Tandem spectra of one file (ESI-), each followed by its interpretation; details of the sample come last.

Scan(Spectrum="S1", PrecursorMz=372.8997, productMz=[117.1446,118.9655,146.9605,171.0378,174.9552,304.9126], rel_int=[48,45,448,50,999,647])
Reads as inorganic or metal-containing ion. Retention time: 10.0 min. CE 35.

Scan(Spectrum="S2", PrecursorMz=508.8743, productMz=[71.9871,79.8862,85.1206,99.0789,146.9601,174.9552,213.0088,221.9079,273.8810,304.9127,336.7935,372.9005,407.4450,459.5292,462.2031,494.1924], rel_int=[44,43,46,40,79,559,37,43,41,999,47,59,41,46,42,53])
Reads as inorganic or metal-containing ion. Retention time: 10.0 min. CE 35.

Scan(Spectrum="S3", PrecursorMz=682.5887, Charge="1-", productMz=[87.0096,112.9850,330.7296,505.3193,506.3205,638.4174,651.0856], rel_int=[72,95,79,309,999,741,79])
Ion formula probably C42H81ClNO3-. Another ion of the same compound would help confirm this. Much of the strong signal is not assigned to this ion. Retention time: 10.0 min. CE 35.

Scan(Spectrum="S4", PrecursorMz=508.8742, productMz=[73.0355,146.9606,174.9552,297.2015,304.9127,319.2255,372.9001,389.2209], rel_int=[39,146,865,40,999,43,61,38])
Reads as inorganic or metal-containing ion. The spectrum may be mixed. Retention time: 10.1 min. CE 35.

Scan(Spectrum="S5", PrecursorMz=840.6509, Charge="1-", productMz=[112.9849,402.3206,726.6590,776.5470,794.5580], rel_int=[999,121,494,165,455], assignment=["C2H2NaO4-","C22H44NO5-","C44H88NO6- loss of C2H3NaO4","",""])
Ion formula probably C46H91NNaO10-. Another ion of the same compound would help confirm this. Retention time: 10.0 min. CE 35.

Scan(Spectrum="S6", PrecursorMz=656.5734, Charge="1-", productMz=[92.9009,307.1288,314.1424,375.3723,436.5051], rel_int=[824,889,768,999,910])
Ion formula probably C40H79ClNO3-. Another ion of the same compound would help confirm this. Retention time: 10.0 min. CE 35.

Scan(Spectrum="S7", PrecursorMz=772.6643, Charge="1-", productMz=[118.0505,130.0500,295.2621,296.2660,402.3200,403.3238,462.2843,463.2870,594.3797,595.3829,727.4789,727.6619], rel_int=[39,43,40,37,151,111,73,100,51,218,142,999], assignment=["","C5H8NO3-","","","C22H44NO5-","","","","","","",""])
Ion formula probably C45H90NO8-. Class: Sphingolipids. This scan alone may not settle the call. Retention time: 10.1 min. CE 35.

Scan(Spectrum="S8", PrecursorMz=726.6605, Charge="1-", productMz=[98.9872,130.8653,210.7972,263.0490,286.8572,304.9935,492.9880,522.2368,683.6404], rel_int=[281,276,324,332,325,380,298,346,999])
Ion formula probably C44H88NO6-. Another ion of the same compound would help confirm this. Much of the strong signal is not assigned to this ion. Retention time: 10.1 min. CE 35.

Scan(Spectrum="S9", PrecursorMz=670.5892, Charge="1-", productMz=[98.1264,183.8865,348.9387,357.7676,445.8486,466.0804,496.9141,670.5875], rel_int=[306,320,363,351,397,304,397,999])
Reads as inorganic or metal-containing ion. Retention time: 10.1 min. CE 35.

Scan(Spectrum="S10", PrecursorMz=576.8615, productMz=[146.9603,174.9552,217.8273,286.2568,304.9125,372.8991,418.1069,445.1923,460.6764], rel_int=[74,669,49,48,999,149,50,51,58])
Reads as inorganic or metal-containing ion. Retention time: 10.0 min. CE 35.

Scan(Spectrum="S11", PrecursorMz=726.6590, Charge="1-", productMz=[118.0511,130.0511,337.3483,383.3541,402.3215,403.3265,404.3280,426.3964,438.3972,625.6163,682.6379], rel_int=[74,55,127,113,33,74,69,82,41,32,999], assignment=["C4H8NO3-","C5H8NO3-","C23H45O-","","","","","C26H52NO3-","C27H52NO3-","","C42H84NO5- loss of C2H4O"])
Likely the lipid Cer 44:0;O5 (C44H89NO6, [M-H]-). Another ion of the same compound would help confirm this. Retention time: 10.0 min. CE 35.

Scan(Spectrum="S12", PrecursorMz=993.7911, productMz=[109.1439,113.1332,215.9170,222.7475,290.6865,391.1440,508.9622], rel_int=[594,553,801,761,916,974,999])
Ion formula probably C66H105O6-. This scan alone may not settle the call. Much of the strong signal is not assigned to this ion. Retention time: 10.1 min. CE 35.

Scan(Spectrum="S13", PrecursorMz=706.6315, Charge="1-", productMz=[128.0468,174.9558,219.7888,234.2675,304.9144,390.3750,439.2238,503.9638,590.1000,626.4307,660.6325,675.7003], rel_int=[81,154,80,99,159,343,99,88,80,89,999,81], assignment=["","","","","","C26H48NO-","","","","","C43H82NO3- loss of CH2O2",""])
Likely formula C43H83NO3 ([M+HCOO]-, ion C44H84NO5-). Retention time: 10.0 min. CE 35.

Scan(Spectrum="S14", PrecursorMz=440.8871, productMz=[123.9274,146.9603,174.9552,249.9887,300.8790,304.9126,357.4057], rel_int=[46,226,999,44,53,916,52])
Tentative formulas, best first: C12H8BrCl2N2O7- (93% of fragment height). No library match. Retention time: 10.0 min. CE 35.

Scan(Spectrum="S15", PrecursorMz=666.6021, Charge="1-", productMz=[291.7024,330.8410,404.7292,460.5538,497.1341,592.6034,622.6097], rel_int=[210,274,223,190,201,226,999], assignment=["","","","","","C39H78NO2- loss of C2H2O3","C40H80NO3- loss of CO2"])
Ion formula probably C41H80NO5-. Retention time: 10.0 min. CE 35.

Scan(Spectrum="S16", PrecursorMz=726.6586, Charge="1-", productMz=[100.0401,112.9857,118.0511,130.0511,283.2640,295.2653,296.2328,313.7848,351.0961,402.3236,424.3803,576.1904,680.6179,726.6644], rel_int=[47,85,132,104,39,95,28,28,29,381,34,31,39,999], assignment=["C4H6NO2-","","C4H8NO3-","C5H8NO3-","C18H35O2-","C19H35O2-","","","","C22H44NO5-","C26H50NO3-","","C42H82NO5- loss of C2H6O","precursor"])
Likely the lipid Cer 44:0;O5 (C44H89NO6, [M-H]-). Another ion of the same compound would help confirm this. Retention time: 10.1 min. CE 35.

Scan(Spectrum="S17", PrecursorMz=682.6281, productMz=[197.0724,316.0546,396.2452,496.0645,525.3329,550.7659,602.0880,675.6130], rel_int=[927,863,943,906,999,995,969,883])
Ion formula probably C42H84NO5-. Another ion of the same compound would help confirm this. Much of the strong signal is not assigned to this ion. Retention time: 10.0 min. CE 35.

Scan(Spectrum="S18", PrecursorMz=762.6360, Charge="1-", productMz=[118.0500,130.0500,283.2626,295.2623,402.3200,726.6583,762.6351], rel_int=[64,58,33,47,326,999,143], assignment=["C4H8NO3-","C5H8NO3-","","C19H35O2-","C22H44NO5-","C44H88NO6- loss of HCl","precursor"])
A weak lead: Cer 44:0;O5, C44H89NO6, [M+Cl]-. Retention time: 10.1 min. CE 35.

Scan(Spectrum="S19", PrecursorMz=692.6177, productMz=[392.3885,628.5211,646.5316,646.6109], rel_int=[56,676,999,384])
Composition C43H82NO5-; not identified further. Much of the strong signal is not assigned to this ion. Retention time: 10.1 min. CE 35.

Scan(Spectrum="S20", PrecursorMz=706.6331, Charge="1-", productMz=[100.9087,101.1178,164.0451,174.9554,182.0289,251.2383,304.9142,390.3750,404.3895,434.8716,572.5376,630.6161,660.6321,671.4680,706.6237], rel_int=[65,66,89,141,72,89,204,189,81,145,72,82,999,77,99], assignment=["","","","","","C17H31O-","","C26H48NO-","C27H50NO-","","C38H70NO2- loss of C6H14O3","C42H80NO2- loss of C2H4O3","C43H82NO3- loss of CH2O2","",""])
A weak lead: Cer 43:2;O2, C43H83NO3, [M+HCOO]-. Retention time: 10.1 min. CE 35.

Scan(Spectrum="S21", PrecursorMz=760.6061, productMz=[103.0425,112.9850,114.9486,119.1094,119.1509,139.0061,274.2888,344.2379,349.4108,500.5649,511.7499,511.7918,640.8850,714.6509,752.2986], rel_int=[57,999,63,87,58,173,91,89,94,122,110,99,98,111,104], assignment=["","C2H2NaO4-","","","","","","","","","","","","",""])
Ion formula probably C44H83NNaO7-. Another ion of the same compound would help confirm this. Retention time: 10.0 min. CE 35.

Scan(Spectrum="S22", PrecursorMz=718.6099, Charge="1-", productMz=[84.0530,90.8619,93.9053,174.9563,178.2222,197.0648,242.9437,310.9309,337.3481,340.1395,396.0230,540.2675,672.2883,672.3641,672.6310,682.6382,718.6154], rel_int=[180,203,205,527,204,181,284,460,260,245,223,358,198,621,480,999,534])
Composition C42H85ClNO5-; not identified further. This scan alone may not settle the call. Much of the strong signal is not assigned to this ion. Retention time: 10.0 min. CE 35.

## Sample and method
Source: Homo sapiens
Acquired on: Obitrap ID-X Tribrid
Material: tibial bone
Decomposition stage: Skeletonised
Time: 834 days post-mortem
Method: HILIC, negative ESI, metabolomics
Clinical group: deceased body donor
Data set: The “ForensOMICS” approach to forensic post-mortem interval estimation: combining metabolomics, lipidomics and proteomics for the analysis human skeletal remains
